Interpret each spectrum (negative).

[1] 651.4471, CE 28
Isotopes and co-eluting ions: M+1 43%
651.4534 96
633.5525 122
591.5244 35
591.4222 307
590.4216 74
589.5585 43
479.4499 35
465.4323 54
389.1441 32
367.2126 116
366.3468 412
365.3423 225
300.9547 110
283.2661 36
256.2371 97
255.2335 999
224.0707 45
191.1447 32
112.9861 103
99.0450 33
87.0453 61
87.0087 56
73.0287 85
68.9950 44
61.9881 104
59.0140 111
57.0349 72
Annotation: Fragments with one fitting formula: 87.0453 C4H7O2-, 87.0087 C3H3O3-, 59.0140 C2H3O2-, 57.0349 C3H5O-. Retention 457 s.

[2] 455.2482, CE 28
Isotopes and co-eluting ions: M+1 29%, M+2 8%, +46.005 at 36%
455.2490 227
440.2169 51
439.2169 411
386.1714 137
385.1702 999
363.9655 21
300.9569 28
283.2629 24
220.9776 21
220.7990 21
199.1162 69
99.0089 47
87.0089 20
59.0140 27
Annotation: Candidate ion formulas, none certain: C24H39O6S- (score 0.89, explains 56%). Top candidate: [M-H]- of C24H40O6S. Under C24H39O6S-: main product ions: 439.2169 C23H35O6S-, 385.1702 C19H29O6S-, 199.1162 C11H19OS-, 99.0089 C4H3O3-. Retention 454 s.

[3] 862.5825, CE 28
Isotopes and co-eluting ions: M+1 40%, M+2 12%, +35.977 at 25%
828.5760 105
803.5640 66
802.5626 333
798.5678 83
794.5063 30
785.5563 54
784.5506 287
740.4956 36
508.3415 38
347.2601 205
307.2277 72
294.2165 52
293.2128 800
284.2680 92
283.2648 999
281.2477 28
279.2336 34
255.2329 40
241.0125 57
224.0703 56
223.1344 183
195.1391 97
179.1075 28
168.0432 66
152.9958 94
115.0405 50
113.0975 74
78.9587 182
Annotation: Ion C45H85NO12P-, likely [M+HCOO]- of C44H84NO10P; structure open. Likely class: Glycerophospholipids. Retention 463 s.
Fragment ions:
802.5626: C43H81NO10P- loss of C2H4O2
798.5678: C44H81NO9P- loss of CH2O2 + H2O
784.5506: C43H79NO9P- loss of C2H6O3
347.2601: C22H35O3-
307.2277: C19H31O3-
293.2128: C18H29O3-
283.2648: C18H35O2-
255.2329: C16H31O2-
241.0125: C6H10O8P-
224.0703: C7H15NO5P-
223.1344: C13H19O3-
195.1391: C12H19O2-
168.0432: C4H11NO4P-
152.9958: C3H6O5P-
115.0405: C5H7O3-
113.0975: C7H13O-
78.9587: O3P-

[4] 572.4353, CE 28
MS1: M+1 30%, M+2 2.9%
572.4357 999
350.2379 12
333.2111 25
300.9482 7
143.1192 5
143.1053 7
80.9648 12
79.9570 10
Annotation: Tentatively CCCCCC=CCCCCCCCC(=O)NC(CS(=O)(=O)O)C(O)CCCCCCCCCCCCCC or a related isomer (C32H63NO5S, [M-H]-). Retention 461 s.
Chance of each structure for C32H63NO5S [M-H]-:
0.50 CCCCCC=CCCCCCCCC(=O)NC(CS(=O)(=O)O)C(O)CCCCCCCCCCCCCC
0.03 CC(C)CCCCCCCCCC=CC(O)C(CS(=O)(=O)O)NC(=O)CCCCCCCCCCCC(C)C (in silico)
0.47 something else
Fragment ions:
572.4357: precursor
350.2379: C17H36NO4S-
333.2111: C17H33O4S-
80.9648: HO3S-

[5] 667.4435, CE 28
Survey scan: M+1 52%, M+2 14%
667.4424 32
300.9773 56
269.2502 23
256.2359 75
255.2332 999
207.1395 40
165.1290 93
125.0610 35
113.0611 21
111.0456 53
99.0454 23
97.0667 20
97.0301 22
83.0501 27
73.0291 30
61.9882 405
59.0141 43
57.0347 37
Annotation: Fragments with one fitting formula: 165.1290 C11H17O-, 111.0456 C6H7O2-. Retention 458 s.

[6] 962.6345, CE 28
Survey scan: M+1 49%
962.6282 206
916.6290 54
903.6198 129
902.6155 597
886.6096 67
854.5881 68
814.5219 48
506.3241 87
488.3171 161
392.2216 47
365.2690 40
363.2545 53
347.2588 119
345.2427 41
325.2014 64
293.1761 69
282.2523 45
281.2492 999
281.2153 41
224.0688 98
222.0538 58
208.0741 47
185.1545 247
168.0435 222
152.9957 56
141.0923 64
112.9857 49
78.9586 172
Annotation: Mass differences fit C2H4O2 to 902.6155. Fragments with one fitting formula: 141.0923 C8H13O2-. Retention 453 s.

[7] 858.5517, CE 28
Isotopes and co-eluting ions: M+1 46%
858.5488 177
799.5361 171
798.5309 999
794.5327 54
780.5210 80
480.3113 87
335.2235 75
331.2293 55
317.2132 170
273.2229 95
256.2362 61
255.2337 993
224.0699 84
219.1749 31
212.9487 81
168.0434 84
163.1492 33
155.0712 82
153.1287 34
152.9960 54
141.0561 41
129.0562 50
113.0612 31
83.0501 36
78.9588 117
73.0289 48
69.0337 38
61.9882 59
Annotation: Likely the lipid PC 36:4;O2 (C44H80NO10P, [M+HCOO]-). Retention 453 s.
Fragment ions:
858.5488: precursor
798.5309: C43H77NO10P- loss of C2H4O2
780.5210: C43H75NO9P- loss of C2H6O3
480.3113: C23H47NO7P-
335.2235: C20H31O4-
331.2293: C21H31O3-
317.2132: C20H29O3-
273.2229: C19H29O-
255.2337: C16H31O2-
224.0699: C7H15NO5P-
168.0434: C4H11NO4P-
155.0712: C8H11O3-
152.9960: C3H6O5P-
141.0561: C7H9O3-
129.0562: C6H9O3-
78.9588: O3P-
73.0289: C3H5O2-

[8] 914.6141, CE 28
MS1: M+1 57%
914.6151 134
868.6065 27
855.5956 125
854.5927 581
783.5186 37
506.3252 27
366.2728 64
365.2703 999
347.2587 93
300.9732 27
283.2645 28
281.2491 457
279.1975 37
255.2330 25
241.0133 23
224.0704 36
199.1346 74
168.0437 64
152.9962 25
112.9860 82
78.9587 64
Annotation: Tentatively the lipid PC 40:4;O2 (C48H88NO10P, [M+HCOO]-). Retention 459 s.
Fragment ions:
914.6151: precursor
854.5927: C47H85NO10P- loss of C2H4O2
365.2703: C22H37O4-
347.2587: C22H35O3-
281.2491: C18H33O2-
199.1346: C11H19O3-
168.0437: C4H11NO4P-
78.9587: O3P-

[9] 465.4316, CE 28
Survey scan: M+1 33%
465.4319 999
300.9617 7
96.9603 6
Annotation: Ion formula C30H57O3-; adduct and structure open. Possibly formed in the source. Retention 457 s.

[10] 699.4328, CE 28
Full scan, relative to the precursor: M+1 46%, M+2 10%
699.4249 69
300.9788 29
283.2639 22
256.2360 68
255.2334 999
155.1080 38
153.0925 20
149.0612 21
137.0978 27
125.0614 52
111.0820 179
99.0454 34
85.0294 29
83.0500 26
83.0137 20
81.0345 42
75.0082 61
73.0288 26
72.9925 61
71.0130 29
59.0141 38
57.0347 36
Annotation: Ion formula probably C37H63O12-. Retention 460 s.
Fragment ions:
255.2334: C16H31O2-
125.0614: C7H9O2-
111.0820: C7H11O-
81.0345: C5H5O-
75.0082: C2H3O3-
72.9925: C2HO3-

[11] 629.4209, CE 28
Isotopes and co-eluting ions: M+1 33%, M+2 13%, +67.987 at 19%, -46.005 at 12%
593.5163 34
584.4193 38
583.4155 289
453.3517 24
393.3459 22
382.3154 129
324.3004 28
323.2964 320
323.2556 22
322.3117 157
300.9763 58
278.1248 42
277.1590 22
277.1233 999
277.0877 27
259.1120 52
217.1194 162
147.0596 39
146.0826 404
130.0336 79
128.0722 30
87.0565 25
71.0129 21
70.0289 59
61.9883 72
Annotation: Mass differences fit CH2O2 to 583.4155. Fragments with one fitting formula: 146.0826 C6H12NO3-. Retention 454 s.

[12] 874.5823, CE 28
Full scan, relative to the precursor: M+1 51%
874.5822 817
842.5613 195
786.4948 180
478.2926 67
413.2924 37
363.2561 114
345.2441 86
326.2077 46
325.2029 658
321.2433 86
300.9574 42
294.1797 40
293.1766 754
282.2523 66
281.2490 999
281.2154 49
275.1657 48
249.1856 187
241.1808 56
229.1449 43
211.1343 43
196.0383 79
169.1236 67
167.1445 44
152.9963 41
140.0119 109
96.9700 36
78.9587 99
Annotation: Ion C46H85NO12P-, likely [M-H]- of C46H86NO12P; structure open. Likely class: Glycerophospholipids. Retention 455 s.
Fragment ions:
874.5822: precursor
786.4948: C41H73NO11P- loss of C5H12O
363.2561: C22H35O4-
345.2441: C22H33O3-
325.2029: C18H29O5-
321.2433: C20H33O3-
293.1766: C17H25O4-
281.2490: C18H33O2-
275.1657: C17H23O3-
249.1856: C16H25O2-
241.1808: C14H25O3-
229.1449: C12H21O4-
211.1343: C12H19O3-
196.0383: C5H11NO5P-
169.1236: C10H17O2-
167.1445: C11H19O-
152.9963: C3H6O5P-
140.0119: C2H7NO4P-
78.9587: O3P-

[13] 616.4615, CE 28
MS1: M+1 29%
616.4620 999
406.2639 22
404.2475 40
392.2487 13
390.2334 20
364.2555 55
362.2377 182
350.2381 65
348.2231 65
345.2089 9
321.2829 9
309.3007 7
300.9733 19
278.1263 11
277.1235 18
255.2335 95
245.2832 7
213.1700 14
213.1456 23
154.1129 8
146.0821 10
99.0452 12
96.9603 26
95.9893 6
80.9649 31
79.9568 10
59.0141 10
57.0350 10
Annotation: Fragments with one fitting formula: 146.0821 C6H12NO3-, 99.0452 C5H7O2-, 59.0141 C2H3O2-, 57.0350 C3H5O-. Candidate ion formulas, none certain: C34H66NO6S- (score 0.14, explains 76%). Retention 462 s.

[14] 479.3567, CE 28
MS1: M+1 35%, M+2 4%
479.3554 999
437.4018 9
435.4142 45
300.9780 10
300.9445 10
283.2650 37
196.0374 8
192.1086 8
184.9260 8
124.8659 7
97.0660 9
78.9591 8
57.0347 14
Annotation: Fragments with one fitting formula: 97.0660 C6H9O-, 57.0347 C3H5O-. Retention 463 s.

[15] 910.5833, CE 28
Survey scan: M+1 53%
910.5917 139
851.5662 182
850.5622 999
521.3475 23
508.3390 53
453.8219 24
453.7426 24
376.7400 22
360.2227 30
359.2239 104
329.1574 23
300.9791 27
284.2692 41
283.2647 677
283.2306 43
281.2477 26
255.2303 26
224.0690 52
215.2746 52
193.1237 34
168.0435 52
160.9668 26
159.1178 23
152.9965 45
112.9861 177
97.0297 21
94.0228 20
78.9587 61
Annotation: Likely the lipid PC 40:6;O2 (C48H84NO10P, [M+HCOO]-). Retention 447 s.
Fragment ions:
910.5917: precursor
850.5622: C47H81NO10P- loss of C2H4O2
359.2239: C22H31O4-
283.2647: C18H35O2-
224.0690: C7H15NO5P-
168.0435: C4H11NO4P-
152.9965: C3H6O5P-
78.9587: O3P-

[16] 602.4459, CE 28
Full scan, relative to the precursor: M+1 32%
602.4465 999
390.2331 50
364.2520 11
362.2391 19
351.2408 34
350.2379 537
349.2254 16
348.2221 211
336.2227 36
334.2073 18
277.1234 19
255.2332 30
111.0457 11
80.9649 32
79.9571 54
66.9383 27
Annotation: Ion formula probably C33H64NO6S-. Retention 459 s.
Chance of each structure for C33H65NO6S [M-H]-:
0.09 CCCCCCC=CCCCCCCC(O)C(=O)N(CC(O)CCCCCCCCCCCCCC)CS(=O)(=O)O
0.03 CCCCCCCCC=CCCCCC(O)C(=O)NC(CS(=O)(=O)O)C(O)CCCCCCCCCCCCCC
0.88 something else
Fragment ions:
602.4465: precursor
390.2331: C19H36NO5S-
350.2379: C17H36NO4S-
348.2221: C17H34NO4S-
336.2227: C16H34NO4S-
255.2332: C16H31O2-
80.9649: HO3S-

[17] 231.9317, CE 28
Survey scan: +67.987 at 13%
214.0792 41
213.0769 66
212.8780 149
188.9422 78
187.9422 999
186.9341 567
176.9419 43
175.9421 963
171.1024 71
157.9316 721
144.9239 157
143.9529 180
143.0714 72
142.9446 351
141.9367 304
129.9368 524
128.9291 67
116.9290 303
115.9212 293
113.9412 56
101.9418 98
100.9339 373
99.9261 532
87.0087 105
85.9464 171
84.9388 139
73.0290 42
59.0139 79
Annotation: Reads as inorganic or metal-containing ion. Retention 460 s.

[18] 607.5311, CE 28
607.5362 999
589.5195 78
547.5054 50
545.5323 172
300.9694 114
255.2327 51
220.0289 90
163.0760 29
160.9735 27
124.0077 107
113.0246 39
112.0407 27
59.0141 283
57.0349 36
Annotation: Fragments with one fitting formula: 113.0246 C5H5O3-, 112.0407 C5H6NO2-, 59.0141 C2H3O2-, 57.0349 C3H5O-. The spectrum may be mixed. Retention 455 s.

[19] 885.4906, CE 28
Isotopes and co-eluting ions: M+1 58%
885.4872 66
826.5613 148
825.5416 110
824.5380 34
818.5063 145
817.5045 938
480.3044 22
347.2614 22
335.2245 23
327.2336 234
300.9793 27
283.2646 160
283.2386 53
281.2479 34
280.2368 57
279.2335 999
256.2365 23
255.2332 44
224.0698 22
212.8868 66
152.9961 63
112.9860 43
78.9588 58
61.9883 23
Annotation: Ion formula probably C47H75NaO12P-. Retention 455 s.
Fragment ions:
885.4872: precursor
327.2336: C22H31O2-
283.2646: C18H35O2-
279.2335: C18H31O2-
255.2332: C16H31O2-
112.9860: C2H2NaO4-
78.9588: O3P-

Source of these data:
Sample origin: Mus musculus
Mass spectrometer: Thermo Q Exactive HF hybrid Orbitrap
Study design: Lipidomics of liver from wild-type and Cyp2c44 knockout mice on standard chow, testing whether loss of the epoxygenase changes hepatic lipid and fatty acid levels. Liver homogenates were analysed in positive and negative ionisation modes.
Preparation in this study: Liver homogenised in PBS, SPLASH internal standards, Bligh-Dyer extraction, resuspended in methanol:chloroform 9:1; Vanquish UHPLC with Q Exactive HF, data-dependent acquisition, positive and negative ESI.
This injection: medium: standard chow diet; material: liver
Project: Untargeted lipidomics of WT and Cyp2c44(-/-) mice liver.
